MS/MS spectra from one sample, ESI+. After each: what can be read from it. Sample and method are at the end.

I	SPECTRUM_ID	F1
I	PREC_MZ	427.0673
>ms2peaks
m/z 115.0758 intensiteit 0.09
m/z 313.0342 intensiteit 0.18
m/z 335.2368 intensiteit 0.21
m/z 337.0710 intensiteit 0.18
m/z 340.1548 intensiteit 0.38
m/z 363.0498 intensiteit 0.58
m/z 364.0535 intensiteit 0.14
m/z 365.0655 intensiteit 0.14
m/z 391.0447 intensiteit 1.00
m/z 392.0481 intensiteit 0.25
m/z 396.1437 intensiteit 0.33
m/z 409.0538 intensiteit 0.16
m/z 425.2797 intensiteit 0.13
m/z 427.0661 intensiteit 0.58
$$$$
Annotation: Low-mass fragments fit 115.0758 C6H11O2+. Eluted at 383 s.

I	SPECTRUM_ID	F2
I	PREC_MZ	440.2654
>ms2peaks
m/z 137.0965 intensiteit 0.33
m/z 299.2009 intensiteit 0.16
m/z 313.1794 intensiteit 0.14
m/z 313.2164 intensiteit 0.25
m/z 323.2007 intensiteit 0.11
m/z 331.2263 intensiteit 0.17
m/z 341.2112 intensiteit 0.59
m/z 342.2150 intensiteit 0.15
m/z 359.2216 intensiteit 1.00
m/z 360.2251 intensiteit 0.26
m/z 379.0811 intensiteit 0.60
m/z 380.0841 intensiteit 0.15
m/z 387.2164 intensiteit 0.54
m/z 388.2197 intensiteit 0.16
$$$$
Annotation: Low-mass fragments fit 137.0965 C9H13O+. Eluted at 384 s.

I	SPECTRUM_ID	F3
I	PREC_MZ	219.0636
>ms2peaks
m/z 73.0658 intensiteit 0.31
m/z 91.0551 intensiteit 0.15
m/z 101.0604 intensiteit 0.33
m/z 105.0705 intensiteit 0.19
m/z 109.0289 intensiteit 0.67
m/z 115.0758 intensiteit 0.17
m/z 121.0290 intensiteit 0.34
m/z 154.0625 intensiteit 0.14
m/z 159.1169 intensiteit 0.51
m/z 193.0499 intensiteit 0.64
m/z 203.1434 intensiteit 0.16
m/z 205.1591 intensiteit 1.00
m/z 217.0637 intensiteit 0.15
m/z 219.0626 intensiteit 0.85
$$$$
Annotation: Low-mass fragments fit 115.0758 C6H11O2+, 109.0289 C6H5O2+, 105.0705 C8H9+, 101.0604 C5H9O2+, 91.0551 C7H7+, 73.0658 C4H9O+. Often a marker: 91.0551 (benzyl or tropylium); isomers are possible. Eluted at 384 s.

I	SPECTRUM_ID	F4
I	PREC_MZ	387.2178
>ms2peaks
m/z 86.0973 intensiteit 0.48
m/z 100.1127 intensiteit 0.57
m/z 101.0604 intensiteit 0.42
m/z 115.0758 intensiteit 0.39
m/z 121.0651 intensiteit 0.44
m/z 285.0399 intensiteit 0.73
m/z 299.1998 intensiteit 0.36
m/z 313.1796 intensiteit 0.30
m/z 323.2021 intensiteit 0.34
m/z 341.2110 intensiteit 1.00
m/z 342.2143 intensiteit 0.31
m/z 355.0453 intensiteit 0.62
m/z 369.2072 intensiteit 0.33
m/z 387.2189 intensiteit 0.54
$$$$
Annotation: Neutral losses: H2O to 369.2072, CH2O2 + H2O to 323.2021. Low-mass fragments fit 121.0651 C8H9O+, 115.0758 C6H11O2+, 101.0604 C5H9O2+, 100.1127 C6H14N+, 86.0973 C5H12N+. Often a marker: 86.0973 (leucine or isoleucine immonium); isomers are possible. Eluted at 384 s.

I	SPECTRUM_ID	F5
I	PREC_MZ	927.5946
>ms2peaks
m/z 227.1429 intensiteit 0.10 C16H19O+
m/z 253.1586 intensiteit 0.09 C18H21O+
m/z 317.2267 intensiteit 0.21 C24H29+
m/z 335.2369 intensiteit 1.00 C24H31O+
m/z 336.2403 intensiteit 0.25
m/z 353.2474 intensiteit 0.31 C24H33O2+
m/z 354.2502 intensiteit 0.08
m/z 371.2580 intensiteit 0.08 C24H35O3+
m/z 410.2688 intensiteit 0.46 C26H36NO3+
m/z 411.2720 intensiteit 0.15
m/z 428.2793 intensiteit 0.63 C26H38NO4+
m/z 429.2827 intensiteit 0.19
m/z 446.2898 intensiteit 0.43 C26H40NO5+
m/z 447.2929 intensiteit 0.12
$$$$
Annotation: Ion formula probably C52H83N2O12+. Eluted at 385 s.

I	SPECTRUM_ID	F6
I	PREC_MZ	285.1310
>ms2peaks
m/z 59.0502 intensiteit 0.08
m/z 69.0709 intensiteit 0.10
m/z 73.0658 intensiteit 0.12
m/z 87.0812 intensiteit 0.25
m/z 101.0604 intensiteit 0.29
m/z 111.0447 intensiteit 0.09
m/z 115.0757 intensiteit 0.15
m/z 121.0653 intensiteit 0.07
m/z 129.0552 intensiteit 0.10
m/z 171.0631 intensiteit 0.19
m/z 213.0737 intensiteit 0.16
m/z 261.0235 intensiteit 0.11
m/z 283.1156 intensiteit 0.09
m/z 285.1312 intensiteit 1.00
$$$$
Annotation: Low-mass fragments fit 129.0552 C6H9O3+, 121.0653 C8H9O+, 115.0757 C6H11O2+, 101.0604 C5H9O2+, 87.0812 C5H11O+. Eluted at 385 s.

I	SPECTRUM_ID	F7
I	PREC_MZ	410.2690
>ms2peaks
m/z 76.0403 intensiteit 0.17 C2H6NO2+
m/z 121.0653 intensiteit 1.00 C8H9O+
m/z 185.1327 intensiteit 0.17 C14H17+
m/z 186.2220 intensiteit 0.80 C12H28N+
m/z 187.2254 intensiteit 0.28
m/z 227.1430 intensiteit 0.27 C16H19O+
m/z 235.1482 intensiteit 0.19 C18H19+
m/z 253.1588 intensiteit 0.24 C18H21O+
m/z 317.2269 intensiteit 0.49 C24H29+
m/z 334.1438 intensiteit 0.17
m/z 335.2369 intensiteit 0.71 C24H31O+
m/z 336.2402 intensiteit 0.21
m/z 352.1546 intensiteit 0.27
m/z 410.2690 intensiteit 0.17 C26H36NO3+ (precursor)
$$$$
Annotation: Ion formula probably C26H36NO3+. Another ion of the same compound would help confirm this. Eluted at 385 s.

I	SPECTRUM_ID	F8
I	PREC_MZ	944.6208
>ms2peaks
m/z 317.2263 intensiteit 0.08 C24H29+
m/z 328.1906 intensiteit 0.05 C20H26NO3+
m/z 335.2369 intensiteit 0.58 C24H31O+
m/z 336.2406 intensiteit 0.13
m/z 353.2475 intensiteit 0.15 C24H33O2+
m/z 371.2583 intensiteit 0.06 C24H35O3+
m/z 410.2690 intensiteit 0.44 C26H36NO3+
m/z 411.2724 intensiteit 0.12
m/z 428.2796 intensiteit 0.73 C26H38NO4+
m/z 429.2828 intensiteit 0.20
m/z 446.2900 intensiteit 1.00 C26H40NO5+
m/z 447.2931 intensiteit 0.29
m/z 464.3009 intensiteit 0.21 C26H42NO6+
m/z 465.3038 intensiteit 0.06
$$$$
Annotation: Ion formula probably C52H86N3O12+. Another ion of the same compound would help confirm this. Eluted at 386 s.

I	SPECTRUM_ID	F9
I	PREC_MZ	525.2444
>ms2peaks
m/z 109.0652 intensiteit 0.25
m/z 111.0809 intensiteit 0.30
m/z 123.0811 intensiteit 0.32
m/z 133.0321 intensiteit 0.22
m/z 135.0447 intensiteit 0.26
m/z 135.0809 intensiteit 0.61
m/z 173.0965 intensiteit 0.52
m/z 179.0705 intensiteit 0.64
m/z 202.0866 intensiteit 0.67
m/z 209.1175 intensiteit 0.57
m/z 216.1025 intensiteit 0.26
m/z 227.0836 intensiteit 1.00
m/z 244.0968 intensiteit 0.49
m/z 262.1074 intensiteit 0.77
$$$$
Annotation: Low-mass fragments fit 135.0809 C9H11O+, 123.0811 C8H11O+, 111.0809 C7H11O+, 109.0652 C7H9O+. Eluted at 386 s.

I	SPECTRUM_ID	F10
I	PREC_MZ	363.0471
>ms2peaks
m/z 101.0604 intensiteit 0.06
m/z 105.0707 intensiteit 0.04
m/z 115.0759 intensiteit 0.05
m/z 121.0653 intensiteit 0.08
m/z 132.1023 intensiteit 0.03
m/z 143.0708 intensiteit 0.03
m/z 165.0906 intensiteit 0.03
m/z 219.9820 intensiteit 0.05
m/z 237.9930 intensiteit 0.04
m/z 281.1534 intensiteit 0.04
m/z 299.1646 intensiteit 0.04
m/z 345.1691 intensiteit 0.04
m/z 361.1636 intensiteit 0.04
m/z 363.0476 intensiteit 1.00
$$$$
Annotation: Low-mass fragments fit 143.0708 C7H11O3+, 132.1023 C6H14NO2+, 121.0653 C8H9O+, 115.0759 C6H11O2+, 105.0707 C8H9+, 101.0604 C5H9O2+. Ranked ion formulas (unconfirmed): C16H15N2O4S2+, score 0.25. Eluted at 386 s.

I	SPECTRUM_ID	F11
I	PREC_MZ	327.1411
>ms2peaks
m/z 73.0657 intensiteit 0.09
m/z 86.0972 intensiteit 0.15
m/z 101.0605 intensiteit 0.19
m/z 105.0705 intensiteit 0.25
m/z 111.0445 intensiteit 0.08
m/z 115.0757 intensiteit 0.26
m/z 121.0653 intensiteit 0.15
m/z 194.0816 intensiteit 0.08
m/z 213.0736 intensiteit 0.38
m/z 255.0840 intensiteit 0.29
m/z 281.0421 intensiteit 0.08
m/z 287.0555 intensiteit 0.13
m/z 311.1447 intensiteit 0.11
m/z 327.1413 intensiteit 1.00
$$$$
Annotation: Low-mass fragments fit 121.0653 C8H9O+, 115.0757 C6H11O2+, 111.0445 C6H7O2+, 105.0705 C8H9+, 101.0605 C5H9O2+, 86.0972 C5H12N+, 73.0657 C4H9O+. Often a marker: 86.0972 (leucine or isoleucine immonium); isomers are possible. Eluted at 386 s.

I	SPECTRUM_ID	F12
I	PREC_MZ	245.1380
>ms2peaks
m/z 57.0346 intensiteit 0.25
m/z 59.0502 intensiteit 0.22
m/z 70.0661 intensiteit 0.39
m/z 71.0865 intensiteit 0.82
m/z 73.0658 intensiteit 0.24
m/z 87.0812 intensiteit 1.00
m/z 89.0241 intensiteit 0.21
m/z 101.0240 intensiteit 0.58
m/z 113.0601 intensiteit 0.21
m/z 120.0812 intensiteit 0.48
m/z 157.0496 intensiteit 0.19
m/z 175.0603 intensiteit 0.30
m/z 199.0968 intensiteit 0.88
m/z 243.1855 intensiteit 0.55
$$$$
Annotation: Neutral losses: C2H6O to 199.0968. Low-mass fragments fit 120.0812 C8H10N+, 113.0601 C6H9O2+, 101.0240 C4H5O3+, 89.0241 C3H5O3+, 87.0812 C5H11O+, 73.0658 C4H9O+, 71.0865 C5H11+, 70.0661 C4H8N+. Often a marker: 120.0812 (phenylalanine immonium), 70.0661 (proline immonium); isomers are possible. Eluted at 386 s.

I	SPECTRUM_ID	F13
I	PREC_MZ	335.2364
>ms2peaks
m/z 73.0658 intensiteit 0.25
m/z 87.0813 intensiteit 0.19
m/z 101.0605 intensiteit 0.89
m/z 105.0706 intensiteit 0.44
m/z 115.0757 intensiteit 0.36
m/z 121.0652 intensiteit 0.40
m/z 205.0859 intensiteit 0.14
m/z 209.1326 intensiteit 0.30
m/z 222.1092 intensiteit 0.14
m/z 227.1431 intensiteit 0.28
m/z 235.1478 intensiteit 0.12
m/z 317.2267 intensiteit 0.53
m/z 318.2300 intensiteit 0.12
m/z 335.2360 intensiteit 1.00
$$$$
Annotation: Neutral losses: H2O to 317.2267. Low-mass fragments fit 121.0652 C8H9O+, 115.0757 C6H11O2+, 105.0706 C8H9+, 101.0605 C5H9O2+, 87.0813 C5H11O+, 73.0658 C4H9O+. Eluted at 387 s.

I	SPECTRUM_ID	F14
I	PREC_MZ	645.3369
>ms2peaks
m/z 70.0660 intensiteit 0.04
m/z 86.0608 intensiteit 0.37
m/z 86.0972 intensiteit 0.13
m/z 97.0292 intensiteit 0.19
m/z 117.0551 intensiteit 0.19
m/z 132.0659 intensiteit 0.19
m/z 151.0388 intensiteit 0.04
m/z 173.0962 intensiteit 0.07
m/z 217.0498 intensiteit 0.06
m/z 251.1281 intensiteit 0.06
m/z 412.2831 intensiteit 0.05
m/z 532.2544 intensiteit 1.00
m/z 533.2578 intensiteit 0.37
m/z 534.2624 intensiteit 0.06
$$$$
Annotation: Low-mass fragments fit 132.0659 C5H10NO3+, 117.0551 C5H9O3+, 97.0292 C5H5O2+, 86.0972 C5H12N+, 86.0608 C4H8NO+. Eluted at 387 s.

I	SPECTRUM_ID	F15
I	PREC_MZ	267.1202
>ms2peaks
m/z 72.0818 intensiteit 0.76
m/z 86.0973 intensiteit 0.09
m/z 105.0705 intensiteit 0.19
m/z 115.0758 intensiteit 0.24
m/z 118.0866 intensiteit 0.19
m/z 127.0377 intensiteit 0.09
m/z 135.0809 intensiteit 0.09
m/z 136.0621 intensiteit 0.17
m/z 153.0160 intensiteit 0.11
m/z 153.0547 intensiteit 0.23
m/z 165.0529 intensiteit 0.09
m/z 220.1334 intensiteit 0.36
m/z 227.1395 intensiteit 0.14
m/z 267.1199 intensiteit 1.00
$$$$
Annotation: Low-mass fragments fit 136.0621 C5H6N5+, 118.0866 C5H12NO2+, 115.0758 C6H11O2+, 105.0705 C8H9+. Often a marker: 136.0621 (protonated adenine); isomers are possible. Eluted at 387 s.

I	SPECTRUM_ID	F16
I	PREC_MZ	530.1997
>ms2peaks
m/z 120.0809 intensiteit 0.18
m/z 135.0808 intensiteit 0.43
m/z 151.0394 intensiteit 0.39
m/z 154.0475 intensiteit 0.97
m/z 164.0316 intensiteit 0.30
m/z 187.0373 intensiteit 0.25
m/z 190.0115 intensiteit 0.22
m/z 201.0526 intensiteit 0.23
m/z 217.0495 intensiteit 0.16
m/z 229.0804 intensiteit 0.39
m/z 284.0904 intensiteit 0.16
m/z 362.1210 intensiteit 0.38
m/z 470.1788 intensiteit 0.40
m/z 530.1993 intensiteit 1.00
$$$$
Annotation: Neutral losses: C2H4O2 to 470.1788. Low-mass fragments fit 135.0808 C9H11O+, 120.0809 C8H10N+. Often a marker: 120.0809 (phenylalanine immonium); isomers are possible. Ranked ion formulas (unconfirmed): C25H33NNaO10+, score 0.22. Eluted at 387 s.

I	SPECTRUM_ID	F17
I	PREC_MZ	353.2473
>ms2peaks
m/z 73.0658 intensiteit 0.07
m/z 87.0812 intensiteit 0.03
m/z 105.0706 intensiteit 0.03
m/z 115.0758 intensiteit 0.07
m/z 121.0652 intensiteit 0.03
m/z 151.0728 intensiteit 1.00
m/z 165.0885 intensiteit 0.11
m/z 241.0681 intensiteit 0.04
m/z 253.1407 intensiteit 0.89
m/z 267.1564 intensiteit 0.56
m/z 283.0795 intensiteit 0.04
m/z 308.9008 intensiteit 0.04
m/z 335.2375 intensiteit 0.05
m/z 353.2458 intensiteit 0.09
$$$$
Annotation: Ion formula probably C24H33O2+. May be an in-source fragment. Much of the strong signal is not assigned to this ion. Eluted at 387 s.

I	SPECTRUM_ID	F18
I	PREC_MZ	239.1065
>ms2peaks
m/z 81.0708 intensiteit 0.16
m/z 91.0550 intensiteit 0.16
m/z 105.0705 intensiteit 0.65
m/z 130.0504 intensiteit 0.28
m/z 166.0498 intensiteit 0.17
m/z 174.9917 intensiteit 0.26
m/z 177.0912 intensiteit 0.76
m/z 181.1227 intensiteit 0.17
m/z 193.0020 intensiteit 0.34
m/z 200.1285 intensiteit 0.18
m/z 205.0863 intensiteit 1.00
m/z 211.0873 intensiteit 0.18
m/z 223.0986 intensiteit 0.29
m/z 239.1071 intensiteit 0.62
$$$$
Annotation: Low-mass fragments fit 105.0705 C8H9+, 91.0550 C7H7+, 81.0708 C6H9+. Often a marker: 91.0550 (benzyl or tropylium); isomers are possible. Eluted at 387 s.

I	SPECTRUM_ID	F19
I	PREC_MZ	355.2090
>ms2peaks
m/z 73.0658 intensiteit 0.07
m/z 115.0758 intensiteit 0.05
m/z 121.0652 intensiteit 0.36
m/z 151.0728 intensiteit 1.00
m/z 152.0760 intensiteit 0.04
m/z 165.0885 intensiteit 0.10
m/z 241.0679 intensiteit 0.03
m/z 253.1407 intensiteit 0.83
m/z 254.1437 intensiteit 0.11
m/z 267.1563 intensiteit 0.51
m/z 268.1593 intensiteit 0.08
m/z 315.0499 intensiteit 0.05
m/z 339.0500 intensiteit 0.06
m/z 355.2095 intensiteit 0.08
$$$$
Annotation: Low-mass fragments fit 121.0652 C8H9O+, 115.0758 C6H11O2+, 73.0658 C4H9O+. Ranked ion formulas (unconfirmed): C17H32NaO6+, score 0.10. Eluted at 387 s.

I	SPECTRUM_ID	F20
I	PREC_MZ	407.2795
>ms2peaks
m/z 101.0604 intensiteit 0.07 C5H9O2+
m/z 186.2219 intensiteit 1.00
m/z 187.2254 intensiteit 0.11
m/z 213.1640 intensiteit 0.12 C16H21+
m/z 243.1379 intensiteit 0.08
m/z 307.2422 intensiteit 0.20 C23H31+
m/z 308.2454 intensiteit 0.06
m/z 317.2274 intensiteit 0.06 C24H29+
m/z 325.2526 intensiteit 0.13 C23H33O+
m/z 335.2369 intensiteit 0.25 C24H31O+
m/z 336.2402 intensiteit 0.07
m/z 353.2471 intensiteit 0.46 C24H33O2+
m/z 354.2507 intensiteit 0.13
m/z 371.2576 intensiteit 0.12 C24H35O3+
$$$$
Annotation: Ion formula C24H39O5+; adduct and structure open. Eluted at 388 s.

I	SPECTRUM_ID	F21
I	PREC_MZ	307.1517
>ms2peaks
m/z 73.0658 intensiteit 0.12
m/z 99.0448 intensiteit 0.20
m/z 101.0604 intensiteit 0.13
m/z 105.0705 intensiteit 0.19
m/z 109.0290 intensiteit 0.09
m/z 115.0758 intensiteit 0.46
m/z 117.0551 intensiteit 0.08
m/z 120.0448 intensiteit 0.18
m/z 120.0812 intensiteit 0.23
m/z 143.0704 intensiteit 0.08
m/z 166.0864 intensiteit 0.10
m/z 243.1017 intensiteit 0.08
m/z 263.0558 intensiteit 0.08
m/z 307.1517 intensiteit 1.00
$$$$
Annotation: Low-mass fragments fit 120.0812 C8H10N+, 117.0551 C5H9O3+, 115.0758 C6H11O2+, 109.0290 C6H5O2+, 105.0705 C8H9+, 101.0604 C5H9O2+, 99.0448 C5H7O2+, 73.0658 C4H9O+. Often a marker: 120.0812 (phenylalanine immonium); isomers are possible. Eluted at 388 s.

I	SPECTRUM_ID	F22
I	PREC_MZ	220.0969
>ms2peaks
m/z 73.0658 intensiteit 0.02
m/z 91.0550 intensiteit 0.01
m/z 101.0604 intensiteit 0.03
m/z 115.0758 intensiteit 0.01
m/z 121.0289 intensiteit 0.04
m/z 146.0603 intensiteit 1.00 C9H8NO+
m/z 147.0637 intensiteit 0.10
m/z 159.1169 intensiteit 0.03
m/z 161.1326 intensiteit 0.01
m/z 174.0551 intensiteit 0.20 C10H8NO2+
m/z 175.0588 intensiteit 0.02
m/z 193.0499 intensiteit 0.02
m/z 205.1590 intensiteit 0.08
m/z 220.0973 intensiteit 0.02 C12H14NO3+ (precursor)
$$$$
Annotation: Ion formula probably C12H14NO3+. Eluted at 388 s.

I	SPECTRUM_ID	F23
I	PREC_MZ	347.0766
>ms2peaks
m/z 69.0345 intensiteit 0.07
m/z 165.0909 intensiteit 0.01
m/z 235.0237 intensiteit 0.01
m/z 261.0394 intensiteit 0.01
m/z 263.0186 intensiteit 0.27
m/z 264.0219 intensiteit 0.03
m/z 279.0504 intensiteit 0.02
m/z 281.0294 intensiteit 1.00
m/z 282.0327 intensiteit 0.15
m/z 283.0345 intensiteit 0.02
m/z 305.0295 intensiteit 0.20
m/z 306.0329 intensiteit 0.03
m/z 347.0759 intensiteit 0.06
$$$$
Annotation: Neutral losses: C3H6 to 305.0295. Ranked ion formulas (unconfirmed): C17H15O8+, score 0.87. If C17H15O8+: peaks explained: 305.0295 C14H9O8+, 281.0294 C12H9O8+, 263.0186 C12H7O7+, 69.0345 C4H5O+. Eluted at 388 s.

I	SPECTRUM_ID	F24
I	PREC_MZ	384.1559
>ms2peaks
m/z 70.0662 intensiteit 0.15 C4H8N+
m/z 100.1129 intensiteit 0.11 C6H14N+
m/z 105.0705 intensiteit 0.09 C8H9+
m/z 115.0758 intensiteit 0.36 C6H11O2+
m/z 120.0448 intensiteit 0.10 C7H6NO+
m/z 121.0652 intensiteit 0.15 C8H9O+
m/z 125.0714 intensiteit 0.33 C6H9N2O+
m/z 153.0660 intensiteit 0.18 C7H9N2O2+
m/z 186.0917 intensiteit 0.31 C12H12NO+
m/z 195.0769 intensiteit 1.00 C9H11N2O3+
m/z 196.0792 intensiteit 0.11
m/z 198.0914 intensiteit 0.12 C13H12NO+
m/z 214.0867 intensiteit 0.09 C13H12NO2+
m/z 367.0448 intensiteit 0.15
$$$$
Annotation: Ion C20H22N3O5+, likely [M+H]+ of C20H21N3O5; structure open. Eluted at 388 s.

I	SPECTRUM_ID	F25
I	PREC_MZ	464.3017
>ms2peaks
m/z 76.0403 intensiteit 0.11 C2H6NO2+
m/z 209.1327 intensiteit 0.09 C16H17+
m/z 227.1432 intensiteit 0.26 C16H19O+
m/z 235.1481 intensiteit 0.09 C18H19+
m/z 253.1587 intensiteit 0.16 C18H21O+
m/z 317.2267 intensiteit 0.37 C24H29+
m/z 318.2302 intensiteit 0.11
m/z 335.2371 intensiteit 1.00 C24H31O+
m/z 336.2405 intensiteit 0.29
m/z 353.2477 intensiteit 0.34 C24H33O2+
m/z 354.2508 intensiteit 0.10
m/z 410.2688 intensiteit 0.23 C26H36NO3+
m/z 411.2721 intensiteit 0.07
m/z 428.2801 intensiteit 0.20 C26H38NO4+
$$$$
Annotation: Ion formula probably C26H42NO6+. Likely class: Steroids and steroid derivatives. Eluted at 389 s.

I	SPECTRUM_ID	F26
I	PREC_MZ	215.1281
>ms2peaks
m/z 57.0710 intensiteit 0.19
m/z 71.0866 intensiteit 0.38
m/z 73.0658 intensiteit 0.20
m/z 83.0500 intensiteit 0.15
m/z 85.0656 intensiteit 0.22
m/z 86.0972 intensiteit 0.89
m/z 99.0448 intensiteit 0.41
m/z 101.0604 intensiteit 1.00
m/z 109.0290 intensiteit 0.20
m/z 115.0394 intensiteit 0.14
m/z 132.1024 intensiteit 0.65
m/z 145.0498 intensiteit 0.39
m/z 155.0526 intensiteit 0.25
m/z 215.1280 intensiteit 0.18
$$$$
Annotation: Low-mass fragments fit 115.0394 C5H7O3+, 101.0604 C5H9O2+, 99.0448 C5H7O2+, 86.0972 C5H12N+, 85.0656 C5H9O+, 83.0500 C5H7O+, 73.0658 C4H9O+. Often a marker: 86.0972 (leucine or isoleucine immonium); isomers are possible. Eluted at 389 s.

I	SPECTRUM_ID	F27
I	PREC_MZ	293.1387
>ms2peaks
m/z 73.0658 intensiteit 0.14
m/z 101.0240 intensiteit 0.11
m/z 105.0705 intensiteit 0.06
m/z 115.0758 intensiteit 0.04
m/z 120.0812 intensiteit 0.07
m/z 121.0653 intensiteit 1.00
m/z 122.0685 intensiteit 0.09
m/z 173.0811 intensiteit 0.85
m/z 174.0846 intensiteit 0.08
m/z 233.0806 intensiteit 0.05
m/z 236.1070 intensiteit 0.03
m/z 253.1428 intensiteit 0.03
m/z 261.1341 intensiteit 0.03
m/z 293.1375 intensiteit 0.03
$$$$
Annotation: Ranked ion formulas (unconfirmed): C16H21O5+, score 0.80. The first would be C16H20O5 as [M+H]+. If C16H21O5+: assigned ions: 233.0806 C13H13O4+, 173.0811 C8H13O4+, 121.0653 C8H9O+, 105.0705 C8H9+, 101.0240 C4H5O3+, 73.0658 C4H9O+. Eluted at 389 s.

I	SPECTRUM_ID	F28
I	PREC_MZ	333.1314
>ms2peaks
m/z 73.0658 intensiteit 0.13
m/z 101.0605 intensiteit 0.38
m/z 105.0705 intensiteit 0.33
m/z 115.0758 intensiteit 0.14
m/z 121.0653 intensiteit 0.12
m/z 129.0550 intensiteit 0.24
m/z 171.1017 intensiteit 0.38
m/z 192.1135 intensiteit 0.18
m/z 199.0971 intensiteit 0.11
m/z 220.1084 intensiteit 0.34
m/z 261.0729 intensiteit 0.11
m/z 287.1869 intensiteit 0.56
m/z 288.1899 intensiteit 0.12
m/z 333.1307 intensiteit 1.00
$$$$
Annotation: Neutral losses: C2H8NO4P to 192.1135. Low-mass fragments fit 129.0550 C6H9O3+, 121.0653 C8H9O+, 115.0758 C6H11O2+, 105.0705 C8H9+, 101.0605 C5H9O2+, 73.0658 C4H9O+. Eluted at 390 s.

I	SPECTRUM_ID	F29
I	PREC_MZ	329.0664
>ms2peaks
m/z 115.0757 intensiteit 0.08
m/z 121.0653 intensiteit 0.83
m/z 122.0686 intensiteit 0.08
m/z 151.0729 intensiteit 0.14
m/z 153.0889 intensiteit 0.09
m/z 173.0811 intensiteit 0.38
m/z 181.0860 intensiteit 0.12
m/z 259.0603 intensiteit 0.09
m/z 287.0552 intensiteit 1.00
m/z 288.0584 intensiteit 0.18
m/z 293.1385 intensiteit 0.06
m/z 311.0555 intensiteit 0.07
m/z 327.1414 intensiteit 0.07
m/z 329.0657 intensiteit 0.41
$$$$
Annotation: Low-mass fragments fit 121.0653 C8H9O+, 115.0757 C6H11O2+. Ranked ion formulas (unconfirmed): C15H15ClN2NaO3+, score 0.09. Eluted at 390 s.

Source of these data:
Organism: Fusarium fujikuroi
MS platform: Q Exactive
This injection: material: culture extract; medium: low-nitrogen ICI medium (6 mM NH4NO3); treatment: conditioned medium of R. solanacearum GMI1000 (ralsolamycin producer)
Study: Fusarium
Repository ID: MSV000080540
